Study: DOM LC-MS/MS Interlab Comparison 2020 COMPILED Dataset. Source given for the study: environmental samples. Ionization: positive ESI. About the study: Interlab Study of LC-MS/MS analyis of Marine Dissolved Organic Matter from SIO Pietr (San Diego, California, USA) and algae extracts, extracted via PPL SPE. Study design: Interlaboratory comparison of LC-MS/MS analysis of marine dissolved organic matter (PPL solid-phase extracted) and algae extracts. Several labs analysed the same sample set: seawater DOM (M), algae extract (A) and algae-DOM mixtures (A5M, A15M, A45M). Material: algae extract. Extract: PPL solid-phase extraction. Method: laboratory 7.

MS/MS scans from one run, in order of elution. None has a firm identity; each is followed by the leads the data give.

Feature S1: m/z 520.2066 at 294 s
70.0213 4
97.1017 11 C7H13+
107.0859 4 C8H11+
125.0963 24 C8H13O+
135.0804 6 C9H11O+
153.0913 5 C9H13O2+
189.1122 19 C9H17O4+
203.1278 42 C10H19O4+
227.1278 21 C12H19O4+
245.1396 7 C12H21O5+
259.1541 100 C13H23O5+
277.1646 4 C13H25O6+
485.1691 15 C19H33O12S+
Which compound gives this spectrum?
C19H38NO13S+; most likely C19H34O13S as [M+NH4]+. No structure assigned. Class: Glycerolipids. Estimated probability 0.86.
Possible structures for C19H34O13S [M+NH4]+ (probability): 0.15 COC(=O)CCCCCCCC(=O)OCC(O)COC1OC(CS(=O)(=O)O)C(O)C(O)C1O (in silico) | 0.03 COC(=O)CCCCCCCC(=O)OCC(CO)OC1OC(CS(=O)(=O)O)C(O)C(O)C1O (in silico) | 0.82 something else

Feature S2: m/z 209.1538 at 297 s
71.0498 14 C4H7O+
81.0705 9 C6H9+
93.0704 15 C7H9+
95.0860 10 C7H11+
99.0445 12 C5H7O2+
107.0859 15 C8H11+
109.0652 10 C7H9O+
109.1017 9 C8H13+
119.0859 7 C9H11+
121.0651 9 C8H9O+
121.1015 14 C9H13+
123.0808 21 C8H11O+
131.0860 7 C10H11+
133.1014 10 C10H13+
135.0807 12 C9H11O+
135.1166 7 C10H15+
145.1014 7 C11H13+
149.0600 11
149.0962 15 C10H13O+
149.1326 8 C11H17+
151.1119 20 C10H15O+
163.0748 7
163.1118 10 C11H15O+
164.1073 18
173.1326 6 C13H17+
191.1060 9
191.1431 8 C13H19O+
192.1384 100
Annotation?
C13H21O2+; most likely C13H20O2 as [M+H]+. No structure assigned. Estimated probability 0.91.

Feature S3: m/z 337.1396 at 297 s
120.0810 5 C8H10N+
161.0961 5 C11H13O+
164.0707 100 C9H10NO2+
273.0745 6
273.1226 5
291.0856 6
319.1276 7
320.1127 10
Identity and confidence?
Best ion formula, uncertain: C16H21N2O6+. Estimated probability 0.81.
